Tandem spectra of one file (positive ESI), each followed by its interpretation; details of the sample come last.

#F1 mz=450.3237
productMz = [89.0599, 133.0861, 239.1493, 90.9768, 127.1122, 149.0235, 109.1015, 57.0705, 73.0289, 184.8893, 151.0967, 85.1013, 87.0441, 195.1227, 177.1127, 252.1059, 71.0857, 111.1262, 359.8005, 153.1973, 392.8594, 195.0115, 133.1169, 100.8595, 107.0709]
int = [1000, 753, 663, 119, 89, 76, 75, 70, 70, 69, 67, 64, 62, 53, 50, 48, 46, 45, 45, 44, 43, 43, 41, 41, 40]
ion = ["", "", "", "", "C8H15O+", "C8H5O3+", "C8H13+", "C4H9+", "C3H5O2+", "", "C6H15O4+", "C6H13+", "C4H7O2+", "C8H19O5+", "", "", "C5H11+", "", "", "", "", "", "", "", ""]
Result: Ion formula probably C26H44NO5+. Retention time: 383 s.

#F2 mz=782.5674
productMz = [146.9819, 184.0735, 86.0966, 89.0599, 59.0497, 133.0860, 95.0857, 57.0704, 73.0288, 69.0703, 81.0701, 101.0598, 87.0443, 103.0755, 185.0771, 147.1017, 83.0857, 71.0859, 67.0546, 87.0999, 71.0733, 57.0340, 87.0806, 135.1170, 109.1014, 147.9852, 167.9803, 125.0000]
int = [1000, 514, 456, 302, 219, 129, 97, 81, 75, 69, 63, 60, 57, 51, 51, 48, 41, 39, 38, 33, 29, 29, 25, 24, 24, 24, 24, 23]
ion = ["C2H5NaO4P+", "", "C5H12N+", "", "C3H7O+", "", "C7H11+", "C4H9+", "C3H5O2+", "C5H9+", "C6H9+", "C5H9O2+", "C4H7O2+", "C5H11O2+", "", "C7H15O3+", "C6H11+", "", "", "", "", "", "", "", "", "", "", ""]
Result: Ion formula probably C42H82NNaO8P+. Retention time: 389 s.

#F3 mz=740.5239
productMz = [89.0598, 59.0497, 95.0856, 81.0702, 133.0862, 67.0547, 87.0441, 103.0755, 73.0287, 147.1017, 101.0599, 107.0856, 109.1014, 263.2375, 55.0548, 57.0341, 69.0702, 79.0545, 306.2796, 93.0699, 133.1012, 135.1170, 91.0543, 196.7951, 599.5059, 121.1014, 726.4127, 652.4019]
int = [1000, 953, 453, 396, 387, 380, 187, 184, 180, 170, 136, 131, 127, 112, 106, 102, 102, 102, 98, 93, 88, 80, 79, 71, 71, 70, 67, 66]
ion = ["", "C3H7O+", "C7H11+", "C6H9+", "", "C5H7+", "C4H7O2+", "C5H11O2+", "C3H5O2+", "C7H15O3+", "C5H9O2+", "C8H11+", "C8H13+", "C18H31O+", "C4H7+", "C3H5O+", "C5H9+", "C6H7+", "C20H36NO+", "C7H9+", "C10H13+", "C10H15+", "C7H7+", "", "C39H67O4+", "C9H13+", "", ""]
Result: Ion formula probably C41H75NO8P+. Retention time: 398 s.

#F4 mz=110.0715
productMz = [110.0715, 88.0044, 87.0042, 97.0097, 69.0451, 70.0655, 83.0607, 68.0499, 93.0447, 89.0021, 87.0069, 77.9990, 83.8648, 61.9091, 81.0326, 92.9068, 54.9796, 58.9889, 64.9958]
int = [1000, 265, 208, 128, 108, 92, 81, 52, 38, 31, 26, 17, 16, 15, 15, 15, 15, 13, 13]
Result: Ion formula C5H8N3+; adduct and structure open. A better scan would help confirm this. Retention time: 398 s.

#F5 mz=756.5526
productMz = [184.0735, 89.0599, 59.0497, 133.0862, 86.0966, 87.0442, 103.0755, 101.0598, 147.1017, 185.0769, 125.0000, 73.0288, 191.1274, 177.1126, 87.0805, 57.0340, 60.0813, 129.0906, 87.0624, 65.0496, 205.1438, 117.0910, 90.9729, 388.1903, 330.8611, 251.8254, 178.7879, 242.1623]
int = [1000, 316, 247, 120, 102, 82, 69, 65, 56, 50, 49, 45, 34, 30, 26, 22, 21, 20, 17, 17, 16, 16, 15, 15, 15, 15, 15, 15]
ion = ["", "", "C3H7O+", "", "C5H12N+", "C4H7O2+", "C5H11O2+", "C5H9O2+", "C7H15O3+", "", "", "C3H5O2+", "", "", "", "", "", "", "", "", "", "", "", "", "", "", "", ""]
Result: Ion formula probably C40H80NNaO8P+. Retention time: 417 s.

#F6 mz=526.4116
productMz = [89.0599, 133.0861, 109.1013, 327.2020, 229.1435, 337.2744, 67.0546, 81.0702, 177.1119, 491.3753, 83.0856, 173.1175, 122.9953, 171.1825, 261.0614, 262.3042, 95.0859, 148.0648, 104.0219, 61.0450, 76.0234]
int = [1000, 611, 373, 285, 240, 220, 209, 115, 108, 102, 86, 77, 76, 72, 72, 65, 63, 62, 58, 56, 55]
ion = ["", "", "C8H13+", "", "C12H21O4+", "C21H37O3+", "C5H7+", "C6H9+", "", "C30H51O5+", "C6H11+", "C9H17O3+", "", "", "", "", "C7H11+", "", "", "", ""]
Result: Ion formula probably C30H56NO6+. Another ion of the same compound would help confirm this. Retention time: 423 s.

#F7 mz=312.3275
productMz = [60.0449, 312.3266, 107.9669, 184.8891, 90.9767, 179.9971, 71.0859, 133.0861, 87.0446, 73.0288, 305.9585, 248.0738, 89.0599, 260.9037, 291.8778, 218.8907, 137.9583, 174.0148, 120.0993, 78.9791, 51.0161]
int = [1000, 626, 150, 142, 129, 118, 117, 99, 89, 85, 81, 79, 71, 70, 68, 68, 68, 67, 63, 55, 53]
ion = ["C2H6NO+", "C20H42NO+ precursor", "", "", "", "", "C5H11+", "", "", "", "", "", "", "", "", "", "", "", "", "", ""]
Result: Likely formula C20H41NO ([M+H]+, ion C20H42NO+). A better scan would help confirm this. Retention time: 423 s.

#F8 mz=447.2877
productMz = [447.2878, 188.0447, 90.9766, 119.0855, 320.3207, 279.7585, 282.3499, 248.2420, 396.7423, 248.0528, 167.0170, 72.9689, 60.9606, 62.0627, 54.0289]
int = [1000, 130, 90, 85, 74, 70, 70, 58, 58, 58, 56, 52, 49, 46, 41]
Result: Ion formula C28H40NaO3+; adduct and structure open. Another ion of the same compound would help confirm this. Retention time: 430 s.

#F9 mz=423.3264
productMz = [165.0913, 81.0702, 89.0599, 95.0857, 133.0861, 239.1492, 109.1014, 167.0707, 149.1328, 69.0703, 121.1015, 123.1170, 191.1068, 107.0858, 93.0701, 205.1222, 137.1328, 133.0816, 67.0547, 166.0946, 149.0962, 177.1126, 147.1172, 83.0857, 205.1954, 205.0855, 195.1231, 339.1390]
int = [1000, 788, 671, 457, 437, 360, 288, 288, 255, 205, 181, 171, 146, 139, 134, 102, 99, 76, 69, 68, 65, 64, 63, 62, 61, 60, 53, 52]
ion = ["C10H13O2+", "C6H9+", "", "C7H11+", "", "", "C8H13+", "", "C11H17+", "C5H9+", "C9H13+", "C9H15+", "C12H15O2+", "C8H11+", "C7H9+", "C13H17O2+", "C10H17+", "", "C5H7+", "", "C10H13O+", "", "C11H15+", "C6H11+", "C15H25+", "", "", ""]
Result: Ion formula probably C29H43O2+. Retention time: 437 s.
Chance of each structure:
  0.30 Vatiquinone, CC(C)=CCCC(C)=CCCC(C)=CCCC(C)(O)CCC1=C(C)C(=O)C(C)=C(C)C1=O as [M+H-H2O]+
  0.07 CC(C)=CCCC(C)=CC=CC(C)=CCCC1(C)CCc2c(C)c(O)c(C)c(C)c2O1 as [M+H]+
  0.63 not listed

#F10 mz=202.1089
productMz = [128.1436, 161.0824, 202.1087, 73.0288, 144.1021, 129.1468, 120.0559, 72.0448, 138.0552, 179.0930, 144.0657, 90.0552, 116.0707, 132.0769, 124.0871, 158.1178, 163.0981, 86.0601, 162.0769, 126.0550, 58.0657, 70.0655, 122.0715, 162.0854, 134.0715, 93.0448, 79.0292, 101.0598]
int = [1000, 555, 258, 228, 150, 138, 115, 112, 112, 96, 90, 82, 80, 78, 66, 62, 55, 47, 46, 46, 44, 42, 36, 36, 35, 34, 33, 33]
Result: Ion formula probably C10H12N5+. A better scan would help confirm this. Some main peaks are unassigned, so the spectrum may be mixed. Retention time: 487 s.

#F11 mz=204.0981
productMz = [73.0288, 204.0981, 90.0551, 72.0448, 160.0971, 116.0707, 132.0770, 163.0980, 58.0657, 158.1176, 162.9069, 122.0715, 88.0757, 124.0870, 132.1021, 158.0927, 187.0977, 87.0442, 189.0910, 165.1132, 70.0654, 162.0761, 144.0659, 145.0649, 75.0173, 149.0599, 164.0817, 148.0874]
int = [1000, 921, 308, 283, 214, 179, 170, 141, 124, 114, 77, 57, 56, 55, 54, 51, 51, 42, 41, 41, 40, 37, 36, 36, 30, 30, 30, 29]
ion = ["C3H5O2+", "C7H14N3O4+ precursor", "C3H8NO2+", "C3H6NO+", "", "C5H10NO2+", "C4H10N3O2+", "", "C3H8N+", "", "", "C6H8N3+", "C4H10NO+", "C6H10N3+", "C6H14NO2+", "C6H12N3O2+", "", "C4H7O2+", "", "", "", "", "", "", "", "", "", ""]
Result: Ion formula probably C7H14N3O4+. The call may need more than this one scan. Retention time: 489 s.

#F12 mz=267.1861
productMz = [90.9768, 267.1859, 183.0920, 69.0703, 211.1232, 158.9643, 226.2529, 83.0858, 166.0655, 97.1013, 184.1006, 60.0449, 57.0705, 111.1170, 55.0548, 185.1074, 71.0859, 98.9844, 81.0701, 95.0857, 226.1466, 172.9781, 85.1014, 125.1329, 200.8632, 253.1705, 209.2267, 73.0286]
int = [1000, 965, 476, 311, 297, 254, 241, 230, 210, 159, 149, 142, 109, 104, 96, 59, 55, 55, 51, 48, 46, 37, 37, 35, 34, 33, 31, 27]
ion = ["", "C18H23N2+ precursor", "C12H11N2+", "C5H9+", "C14H15N2+", "", "", "C6H11+", "C12H8N+", "C7H13+", "C12H12N2+•", "", "C4H9+", "C8H15+", "C4H7+", "C12H13N2+", "C5H11+", "", "C6H9+", "C7H11+", "", "", "", "", "", "", "", ""]
Result: Ion formula probably C18H23N2+. The call may need more than this one scan. Retention time: 490 s.

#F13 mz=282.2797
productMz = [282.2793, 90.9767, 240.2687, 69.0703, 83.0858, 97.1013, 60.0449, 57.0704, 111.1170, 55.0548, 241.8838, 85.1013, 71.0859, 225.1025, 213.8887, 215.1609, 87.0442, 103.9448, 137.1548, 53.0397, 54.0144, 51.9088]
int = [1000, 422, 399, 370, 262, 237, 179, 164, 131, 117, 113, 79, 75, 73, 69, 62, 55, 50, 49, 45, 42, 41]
ion = ["C18H36NO+ precursor", "", "C16H34N+", "C5H9+", "C6H11+", "C7H13+", "C2H6NO+", "C4H9+", "C8H15+", "C4H7+", "", "C6H13+", "C5H11+", "", "", "", "", "", "", "", "", ""]
Result: Ion formula C18H36NO+; adduct and structure open. Retention time: 493 s.

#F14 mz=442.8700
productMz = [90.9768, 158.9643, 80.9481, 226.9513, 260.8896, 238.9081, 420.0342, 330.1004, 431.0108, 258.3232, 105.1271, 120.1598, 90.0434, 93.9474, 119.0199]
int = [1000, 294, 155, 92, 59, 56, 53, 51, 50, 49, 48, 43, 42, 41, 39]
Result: Reads as inorganic or metal-containing ion. Retention time: 493 s.

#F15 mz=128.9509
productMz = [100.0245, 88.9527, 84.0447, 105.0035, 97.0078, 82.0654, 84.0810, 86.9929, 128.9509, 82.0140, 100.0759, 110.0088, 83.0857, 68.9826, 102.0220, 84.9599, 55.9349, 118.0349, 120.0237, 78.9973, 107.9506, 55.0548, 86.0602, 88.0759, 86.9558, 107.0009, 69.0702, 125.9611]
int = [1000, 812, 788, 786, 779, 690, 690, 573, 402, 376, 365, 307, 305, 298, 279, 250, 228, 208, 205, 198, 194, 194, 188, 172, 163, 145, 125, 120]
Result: Neutral losses: CO2 to 84.9599. Retention time: 533 s.

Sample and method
Organism or sample type: Mus musculus
MS platform: Q Exactive
Preparation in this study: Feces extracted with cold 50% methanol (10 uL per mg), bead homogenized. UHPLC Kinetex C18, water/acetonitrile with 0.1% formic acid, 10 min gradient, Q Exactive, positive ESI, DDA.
Material: feces
Method: C18 positive mode DDA Q Exactive
Data set: Maternal Infant Mouse Antibiotics
